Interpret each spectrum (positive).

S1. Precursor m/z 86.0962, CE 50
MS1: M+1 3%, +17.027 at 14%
86.0965 100 C5H12N+ precursor
69.0698 47 C5H9+ (NH3 lost)
44.0495 38 C2H6N+ (C3H6 lost)
61.4314 27
63.6508 23
Ion formula C5H12N+; adduct and structure open. May be an in-source fragment. Confidence 1.00. Retention time: 395 s.

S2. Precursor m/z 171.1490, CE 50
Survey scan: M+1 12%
46.0650 100 C2H8N+ (C7H11NO lost)
72.0444 70 C3H6NO+ (C6H13N lost)
171.1497 58 C9H19N2O+ precursor
89.0709 47 C3H9N2O+ (C6H10 lost)
55.0543 23 C4H7+ (C5H12N2O lost)
166.9190 21
46.0628 20
77.1005 19
47.9886 18
Best ion formula, uncertain: C9H19N2O+. Confidence 0.73. Retention time: 395 s.
Ranked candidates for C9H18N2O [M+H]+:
  20% 3-Cyclohexyl-1,1-dimethylurea, CN(C)C(=O)NC1CCCCC1
  80% none of these

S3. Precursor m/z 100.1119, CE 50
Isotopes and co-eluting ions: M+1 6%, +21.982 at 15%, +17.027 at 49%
100.1117 100 C6H14N+ precursor
55.0543 36 C4H7+ (C2H7N lost)
83.0855 23 C6H11+ (NH3 lost)
96.3205 13
40.8465 11
Ion formula C6H14N+; adduct and structure open. Confidence 1.00. Retention time: 396 s.

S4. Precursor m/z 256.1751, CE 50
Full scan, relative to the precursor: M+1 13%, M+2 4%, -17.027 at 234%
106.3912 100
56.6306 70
Best ion formula, uncertain: C10H26NO6+. Another ion of the same compound would help confirm this. Much of the strong signal is not assigned to this ion. Retention time: 395 s.

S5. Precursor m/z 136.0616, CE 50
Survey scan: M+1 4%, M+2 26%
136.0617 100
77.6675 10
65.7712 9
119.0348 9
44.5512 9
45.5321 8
Ion formula C5H6N5+; adduct and structure open. A better scan would help confirm this. Retention time: 395 s.

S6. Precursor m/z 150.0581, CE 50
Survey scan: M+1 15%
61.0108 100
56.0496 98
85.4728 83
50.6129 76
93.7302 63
Best structure, with high confidence: Methionine, CSCCC(N)C(=O)O (C5H11NO2S, [M+H]+). Much of the strong signal is not assigned to this ion. Retention time: 395 s.

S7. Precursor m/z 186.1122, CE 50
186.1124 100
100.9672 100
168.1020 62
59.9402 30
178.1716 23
C9H16NO3+; most likely C9H15NO3 as [M+H]+. No structure assigned. The spectrum may be mixed. Retention time: 397 s.

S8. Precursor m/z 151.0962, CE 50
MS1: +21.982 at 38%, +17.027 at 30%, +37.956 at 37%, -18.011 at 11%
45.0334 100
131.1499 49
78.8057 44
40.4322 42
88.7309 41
Ion formula C6H15O4+; adduct and structure open. A better scan would help confirm this. Much of the strong signal is not assigned to this ion. Retention time: 396 s.

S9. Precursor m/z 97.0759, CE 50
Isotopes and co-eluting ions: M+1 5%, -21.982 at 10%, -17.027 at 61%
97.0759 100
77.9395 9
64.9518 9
Best ion formula, uncertain: C5H9N2+. A better scan would help confirm this. Retention time: 397 s.

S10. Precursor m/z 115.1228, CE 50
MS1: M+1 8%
72.0807 100 C4H10N+ (C2H5N lost)
70.0651 50 C4H8N+ (C2H7N lost)
55.0542 27 C4H7+ (C2H8N2 lost)
115.1232 8 C6H15N2+ precursor
56.9161 7
C6H15N2+; most likely C6H14N2 as [M+H]+. No structure assigned. Confidence 0.73. Retention time: 396 s.
Ranked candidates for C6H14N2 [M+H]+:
  5% 2,4,5-trimethylimidazolidine, CC1NC(C)C(C)N1
  4% 2-methyl-1,3-diazepane, CC1NCCCCN1
  4% N'-ethenylbutane-1,4-diamine, C=CNCCCCN
  3% 2-(aziridin-1-yl)-2-methylpropan-1-amine, CC(C)(CN)N1CC1
  84% none of these

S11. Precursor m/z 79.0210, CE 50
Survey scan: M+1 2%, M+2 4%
79.0211 100 C2H7OS+ precursor
63.9978 21
61.0108 10 C2H5S+ (H2O lost)
65.6292 5
69.0738 4
69.4350 4
50.2703 4
[M+H]+ of C2H6OS; probably Dimethyl sulfoxide, C[S+](C)[O-] or a near isomer. Confidence 0.70. Retention time: 395 s.
Ranked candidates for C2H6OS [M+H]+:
  34% Dimethyl sulfoxide, C[S+](C)[O-]
  13% 2-Mercaptoethanol, OCCS
  4% CC[SH]=O
  49% none of these

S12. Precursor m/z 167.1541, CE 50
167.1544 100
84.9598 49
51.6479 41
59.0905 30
Best ion formula, uncertain: C10H19N2+. A better scan would help confirm this. Much of the strong signal is not assigned to this ion. The spectrum may be mixed. Retention time: 395 s.

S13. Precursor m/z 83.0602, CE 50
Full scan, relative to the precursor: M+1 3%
42.0338 100 C2H4N+ (C2H3N lost)
83.0602 22 C4H7N2+ precursor
54.4310 4
74.0653 3
58.4746 3
71.8391 3
69.5079 3
44.1375 3
Ion formula C4H7N2+; adduct and structure open. A better scan would help confirm this. Confidence 0.98. Retention time: 396 s.

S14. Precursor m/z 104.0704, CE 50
58.0651 100 C3H8N+ (CH2O2 lost)
60.0807 97 C3H10N+ (CO2 lost)
99.6922 58
70.8418 50
55.8729 45
C4H10NO2+; most likely C4H9NO2 as [M+H]+. No structure assigned. Confidence 0.76. The spectrum may be mixed. Retention time: 396 s.
Ranked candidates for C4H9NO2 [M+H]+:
  10% Dimethylglycine, CN(C)CC(=O)O
  6% N-Ethylglycine, CCNCC(=O)O
  4% 3-amino-1-hydroxybutan-2-one, CC(N)C(=O)CO
  3% 2-aminobutyric acid, CCC(N)C(=O)O
  77% none of these

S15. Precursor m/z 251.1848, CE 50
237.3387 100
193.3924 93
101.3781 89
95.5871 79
Ion formula C12H27O5+; adduct and structure open. A better scan would help confirm this. Much of the strong signal is not assigned to this ion. The spectrum may be mixed. Retention time: 395 s.

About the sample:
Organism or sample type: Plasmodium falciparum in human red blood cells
MS platform: Thermo Orbitrap Exploris 240
Sample: material: red blood cells; health: infected; time: 12 h; treatment: vehicle (DMSO); strain: PfD7-GFP; chromatography: HILIC; Atlantis Premier BEH Z-HILIC (100 x 2.1mm, 1.7um)
Dataset: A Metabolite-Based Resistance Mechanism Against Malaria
